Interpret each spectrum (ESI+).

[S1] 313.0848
strong (>30%): 89.0599 [C4H9O2+] 103.0392 [C4H7O3+] 133.0861 [C6H13O3+] 166.0324 [C8H8NOS+] 208.0430 [C10H10NO2S+]
medium (5-30%): 87.0443 [C4H7O2+] 131.0705 [C6H11O3+] 140.0166 [C6H6NOS+] 182.0273 [C8H8NO2S+] 297.1543
Interpretation: [M+H]+ of C13H16N2O5S; best candidate, uncertain: Acetaminophen mercapturate, CC(=O)Nc1ccc(O)c(SCC(NC(C)=O)C(=O)O)c1. Likely class: Carboxylic acids and derivatives. Confidence 0.66. It comes off at 93 s.
Chance of each structure for C13H16N2O5S [M+H]+: 0.66 Acetaminophen mercapturate, CC(=O)Nc1ccc(O)c(SCC(NC(C)=O)C(=O)O)c1; 0.05 CC(=O)Nc1ccc(O)cc1SCC(NC(C)=O)C(=O)O; 0.29 something else

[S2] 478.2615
strong (>30%): 70.0657 [C4H8N+] 126.0223 [C2H8NO3S+] 227.1430 [C16H19O+] 235.1483 [C18H19+] 317.2292 [C21H33S+] 335.2370 [C24H31O+] 460.2515 [C26H38NO4S+ (loss of H2O)]
medium (5-30%): 85.0289 [C4H5O2+] 145.1017 [C11H13+] 253.1591 [C18H21O+]
Interpretation: Ion C26H40NO5S+, likely [M+H-2H2O]+ of C26H43NO7S; structure open. Confidence 0.82. It comes off at 95 s.
Chance of each structure for C26H43NO7S [M+H-2H2O]+: 0.34 7-oxo-taurodeoxycholate, CC(CCC(=O)NCCS(=O)(=O)O)C1CCC2C3C(=O)CC4CC(O)CCC4(C)C3CC(O)C12C; 0.66 something else

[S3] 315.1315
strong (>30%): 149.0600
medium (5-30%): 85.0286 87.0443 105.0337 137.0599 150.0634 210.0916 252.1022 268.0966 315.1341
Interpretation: Low-mass fragments fit 87.0443 C4H7O2+, 85.0286 C4H5O2+. Candidate ion formulas, none certain: C10H24N2O7P+, score 0.15; C15H20N2NaO4+, score 0.12. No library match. It comes off at 98 s.

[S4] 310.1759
strong (>30%): 130.0501 [C5H8NO3+]
medium (5-30%): 84.0447 [C4H6NO+] 91.0544 [C7H7+] 129.0660 [C5H9N2O2+] 131.0536 136.0759 [C8H10NO+] 147.0766 [C5H11N2O3+] 248.0917 265.1184 [C13H17N2O4+ (loss of C2H7N)]
weak (<5%): 247.1082 [C13H15N2O3+ (loss of C2H9NO)]
Interpretation: Tentative composition C15H24N3O4+. Confidence 0.89. It comes off at 98 s.

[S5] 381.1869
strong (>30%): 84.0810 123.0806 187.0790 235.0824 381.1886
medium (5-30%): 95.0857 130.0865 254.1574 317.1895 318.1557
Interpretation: Low-mass fragments fit 95.0857 C7H11+, 84.0810 C5H10N+. Candidate ion formulas, none certain: C16H33N2O4S2+, score 0.10. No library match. It comes off at 103 s.

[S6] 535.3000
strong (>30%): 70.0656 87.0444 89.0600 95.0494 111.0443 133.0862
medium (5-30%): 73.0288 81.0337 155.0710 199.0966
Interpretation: Low-mass fragments fit 155.0710 C8H11O3+, 89.0600 C4H9O2+, 87.0444 C4H7O2+, 73.0288 C3H5O2+, 70.0656 C4H8N+. Formula: undetermined. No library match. It comes off at 103 s.

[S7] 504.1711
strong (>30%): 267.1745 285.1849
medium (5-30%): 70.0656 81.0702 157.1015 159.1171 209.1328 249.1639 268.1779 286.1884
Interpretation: Low-mass fragments fit 159.1171 C12H15+, 157.1015 C12H13+, 81.0702 C6H9+, 70.0656 C4H8N+. Formula: undetermined. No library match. It comes off at 106 s.

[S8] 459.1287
strong (>30%): 182.0498 [C6H8N5S+] 208.0291 [C7H6N5OS+] 327.0872 [C11H15N6O4S+ (piece *n1cnc2c(NC(=O)NC(C(=O)O)C(C)O)nc(SC)nc21)]
medium (5-30%): 89.0599 [C4H9O2+] 133.0861 [C6H13O3+] 209.0322 328.0896
weak (<5%): 87.0444 183.0528
Interpretation: [M+H]+ of C16H22N6O8S, probably CSc1nc(NC(=O)NC(C(=O)O)C(C)O)c2ncn(C3OC(CO)C(O)C3O)c2n1. Likely class: Purine nucleosides. Confidence 0.73. It comes off at 110 s.
Chance of each structure for C16H22N6O8S [M+H]+: 0.73 CSc1nc(NC(=O)NC(C(=O)O)C(C)O)c2ncn(C3OC(CO)C(O)C3O)c2n1; 0.27 something else

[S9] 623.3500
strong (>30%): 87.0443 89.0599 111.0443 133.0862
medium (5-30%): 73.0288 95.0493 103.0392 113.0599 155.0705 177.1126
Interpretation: Low-mass fragments fit 103.0392 C4H7O3+, 89.0599 C4H9O2+, 87.0443 C4H7O2+, 73.0288 C3H5O2+. Formula: undetermined. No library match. It comes off at 111 s.

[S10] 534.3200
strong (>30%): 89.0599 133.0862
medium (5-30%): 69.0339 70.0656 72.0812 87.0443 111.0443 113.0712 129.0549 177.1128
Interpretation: Low-mass fragments fit 113.0712 C5H9N2O+, 89.0599 C4H9O2+, 87.0443 C4H7O2+, 72.0812 C4H10N+, 70.0656 C4H8N+, 69.0339 C4H5O+. Formula: undetermined. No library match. It comes off at 112 s.

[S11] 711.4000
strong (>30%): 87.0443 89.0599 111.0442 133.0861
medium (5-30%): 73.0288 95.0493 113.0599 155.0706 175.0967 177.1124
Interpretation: Low-mass fragments fit 89.0599 C4H9O2+, 87.0443 C4H7O2+, 73.0288 C3H5O2+. Formula: undetermined. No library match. It comes off at 116 s.

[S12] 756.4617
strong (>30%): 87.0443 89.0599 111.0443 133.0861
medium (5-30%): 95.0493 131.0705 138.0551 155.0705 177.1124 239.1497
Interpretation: Low-mass fragments fit 89.0599 C4H9O2+, 87.0443 C4H7O2+. Formula: undetermined. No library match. It comes off at 116 s.

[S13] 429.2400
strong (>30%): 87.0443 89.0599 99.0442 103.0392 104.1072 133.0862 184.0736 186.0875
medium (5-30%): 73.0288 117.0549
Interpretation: Low-mass fragments fit 117.0549 C5H9O3+, 104.1072 C5H14NO+, 103.0392 C4H7O3+, 89.0599 C4H9O2+, 87.0443 C4H7O2+, 73.0288 C3H5O2+. Candidate ion formulas, none certain: C24H33N2O5+, score 0.18. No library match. It comes off at 116 s.

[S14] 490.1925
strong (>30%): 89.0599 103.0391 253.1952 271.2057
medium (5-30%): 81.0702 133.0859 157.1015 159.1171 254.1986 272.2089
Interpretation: Low-mass fragments fit 159.1171 C12H15+, 157.1015 C12H13+, 103.0391 C4H7O3+, 89.0599 C4H9O2+, 81.0702 C6H9+. Formula: undetermined. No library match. It comes off at 117 s.

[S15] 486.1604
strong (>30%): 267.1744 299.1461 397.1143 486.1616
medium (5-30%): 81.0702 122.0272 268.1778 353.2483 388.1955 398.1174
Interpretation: Low-mass fragments fit 81.0702 C6H9+. Formula: undetermined. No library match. It comes off at 118 s.

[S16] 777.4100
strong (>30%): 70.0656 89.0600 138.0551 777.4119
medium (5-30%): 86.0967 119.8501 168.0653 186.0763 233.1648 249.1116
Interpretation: Low-mass fragments fit 89.0600 C4H9O2+, 86.0967 C5H12N+, 70.0656 C4H8N+. Formula: undetermined. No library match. It comes off at 120 s.

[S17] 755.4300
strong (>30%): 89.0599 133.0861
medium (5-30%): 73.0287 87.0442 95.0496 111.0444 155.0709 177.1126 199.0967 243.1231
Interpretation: Low-mass fragments fit 155.0709 C8H11O3+, 95.0496 C6H7O+, 89.0599 C4H9O2+, 87.0442 C4H7O2+, 73.0287 C3H5O2+. Formula: undetermined. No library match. It comes off at 121 s.

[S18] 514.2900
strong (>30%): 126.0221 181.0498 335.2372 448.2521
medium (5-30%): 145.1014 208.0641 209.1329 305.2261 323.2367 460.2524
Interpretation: Low-mass fragments fit 145.1014 C11H13+. Formula: undetermined. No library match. It comes off at 123 s.

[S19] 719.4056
strong (>30%): 87.0443 [C4H7O2+] 89.0599 [C4H9O2+] 133.0861 [C6H13O3+]
medium (5-30%): 69.0339 [C4H5O+] 83.0494 [C5H7O+] 99.0442 [C5H7O2+] 103.0392 [C4H7O3+] 111.0442 [C6H7O2+] 155.0705 [C8H11O3+] 177.1124 [C8H17O4+]
Interpretation: Tentative composition C32H63O17+. This ion alone may not settle the call. Confidence 0.81. It comes off at 131 s.

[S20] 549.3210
strong (>30%): 89.0599 [C4H9O2+] 126.0221 [C2H8NO3S+] 317.2265 [C16H33N2O2S+] 335.2371 460.2520 [C26H38NO4S+ (loss of H11NO4)] 461.2549 478.2627 [C26H40NO5S+ (loss of H9NO3)]
medium (5-30%): 208.0641 [C7H14NO4S+] 336.2405 496.2730 [C26H42NO6S+ (loss of 2 H2O + NH3)]
Interpretation: Tentative composition C26H49N2O8S+. This ion alone may not settle the call. Confidence 0.58. It comes off at 134 s.

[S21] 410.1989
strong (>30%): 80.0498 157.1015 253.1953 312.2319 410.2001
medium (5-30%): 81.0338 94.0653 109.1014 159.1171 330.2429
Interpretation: Losses from the precursor: SO3 to 330.2429. Low-mass fragments fit 159.1171 C12H15+, 157.1015 C12H13+, 109.1014 C8H13+, 94.0653 C6H8N+, 81.0338 C5H5O+, 80.0498 C5H6N+. Candidate ion formulas, none certain: C21H32NO5S+, score 0.18. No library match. It comes off at 134 s.

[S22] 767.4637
strong (>30%): 89.0599 [C4H9O2+ (piece *CCOCCO)] 133.0861 [C6H13O3+ (piece *CCOCCOCCO)]
medium (5-30%): 87.0442 [C4H7O2+] 103.0391 [C4H7O3+] 131.0704 [C6H11O3+] 177.1124 [C8H17O4+ (piece *CCOCCOCCOCCO)]
weak (<5%): 73.0652 175.0967
Interpretation: [M+H]+ of C34H70O18, probably HO-PEG17-OH, OCCOCCOCCOCCOCCOCCOCCOCCOCCOCCOCCOCCOCCOCCOCCOCCOCCO. Likely class: Organooxygen compounds. Confidence 0.80. It comes off at 137 s.
Chance of each structure for C34H70O18 [M+H]+: 0.80 HO-PEG17-OH, OCCOCCOCCOCCOCCOCCOCCOCCOCCOCCOCCOCCOCCOCCOCCOCCOCCO; 0.20 something else

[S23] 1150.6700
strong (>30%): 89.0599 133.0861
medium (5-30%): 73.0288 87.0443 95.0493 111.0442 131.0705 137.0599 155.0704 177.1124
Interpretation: Low-mass fragments fit 89.0599 C4H9O2+, 87.0443 C4H7O2+, 73.0288 C3H5O2+. Formula: undetermined. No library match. It comes off at 140 s.

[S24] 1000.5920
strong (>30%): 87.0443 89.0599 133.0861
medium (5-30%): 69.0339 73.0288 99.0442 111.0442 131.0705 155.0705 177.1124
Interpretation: Low-mass fragments fit 89.0599 C4H9O2+, 87.0443 C4H7O2+, 73.0288 C3H5O2+, 69.0339 C4H5O+. Formula: undetermined. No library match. It comes off at 143 s.

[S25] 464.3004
strong (>30%): 81.0702 [C6H9+] 89.0599 126.0221 159.1171 [C12H15+] 199.1483 [C15H19+] 335.2372 [C24H31O+]
medium (5-30%): 76.0397 [C2H6NO2+] 95.0857 [C7H11+] 145.1016 [C11H13+] 410.2705 [C26H36NO3+ (loss of 3 H2O)]
Interpretation: The ion is C26H42NO6+. This ion alone may not settle the call. Confidence 0.95. It comes off at 147 s.

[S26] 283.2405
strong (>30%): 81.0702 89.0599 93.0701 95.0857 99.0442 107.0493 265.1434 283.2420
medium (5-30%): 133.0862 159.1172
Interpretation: Tentative composition C21H31+. Possibly formed in the source. It comes off at 156 s.

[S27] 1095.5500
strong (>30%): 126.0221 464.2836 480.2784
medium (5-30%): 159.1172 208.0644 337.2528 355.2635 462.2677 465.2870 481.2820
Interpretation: Low-mass fragments fit 159.1172 C12H15+. Formula: undetermined. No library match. It comes off at 159 s.

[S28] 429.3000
strong (>30%): 76.0397 81.0702 [C6H9+] 95.0857 [C7H11+] 99.0442 [C5H7O2+] 107.0857 [C8H11+] 127.0756 [C7H11O2+] 145.1014 [C11H13+] 159.1172 [C12H15+] 337.2526 [C24H33O+ (loss of C3H8O3)] 412.2857
Interpretation: The ion is C27H41O4+. Confidence 0.93. It comes off at 160 s.

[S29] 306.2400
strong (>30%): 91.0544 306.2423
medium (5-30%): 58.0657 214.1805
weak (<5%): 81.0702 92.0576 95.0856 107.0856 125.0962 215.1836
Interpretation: Low-mass fragments fit 95.0856 C7H11+, 91.0544 C7H7+, 81.0702 C6H9+, 58.0657 C3H8N+. Formula: undetermined. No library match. It comes off at 160 s.

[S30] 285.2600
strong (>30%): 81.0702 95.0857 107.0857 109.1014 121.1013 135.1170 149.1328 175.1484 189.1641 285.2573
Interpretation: Low-mass fragments fit 149.1328 C11H17+, 81.0702 C6H9+. Formula: undetermined. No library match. It comes off at 161 s.

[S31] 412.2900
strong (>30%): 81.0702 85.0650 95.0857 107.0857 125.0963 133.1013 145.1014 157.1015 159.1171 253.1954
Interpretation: Low-mass fragments fit 159.1171 C12H15+, 157.1015 C12H13+, 145.1014 C11H13+, 133.1013 C10H13+, 107.0857 C8H11+, 95.0857 C7H11+, 81.0702 C6H9+. Candidate ion formulas, none certain: C19H42NO8+, score 0.26; C23H42NO3S+, score 0.18. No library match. It comes off at 163 s.

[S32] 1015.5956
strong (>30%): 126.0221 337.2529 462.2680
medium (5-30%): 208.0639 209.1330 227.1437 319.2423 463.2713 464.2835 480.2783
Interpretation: Formula: undetermined. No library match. It comes off at 164 s.

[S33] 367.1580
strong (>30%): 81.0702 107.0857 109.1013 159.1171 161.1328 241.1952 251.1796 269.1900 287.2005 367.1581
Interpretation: Losses from the precursor: SO3 to 287.2005. Candidate ion formulas, none certain: C19H27O5S+, score 0.56. If C19H27O5S+: main product ions: 287.2005 C19H27O2+, 269.1900 C19H25O+, 241.1952 C18H25+, 161.1328 C12H17+, 159.1171 C12H15+, 109.1013 C8H13+, 107.0857 C8H11+, 81.0702 C6H9+. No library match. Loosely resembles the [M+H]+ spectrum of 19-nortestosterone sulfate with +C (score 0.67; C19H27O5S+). It comes off at 166 s.

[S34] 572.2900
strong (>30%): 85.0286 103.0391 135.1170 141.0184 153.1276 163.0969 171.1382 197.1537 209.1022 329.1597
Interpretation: Low-mass fragments fit 135.1170 C10H15+, 103.0391 C4H7O3+, 85.0286 C4H5O2+. Candidate ion formulas, none certain: C28H46NO9S+, score 0.26. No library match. It comes off at 167 s.

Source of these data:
Source: Homo sapiens
Mass spectrometer: Q Exactive
Method: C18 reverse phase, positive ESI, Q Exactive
Extract: ethanol-water (9:1)
Material: feces
Time: day 5
Tags: SEED, untargeted metabolomics, fecal
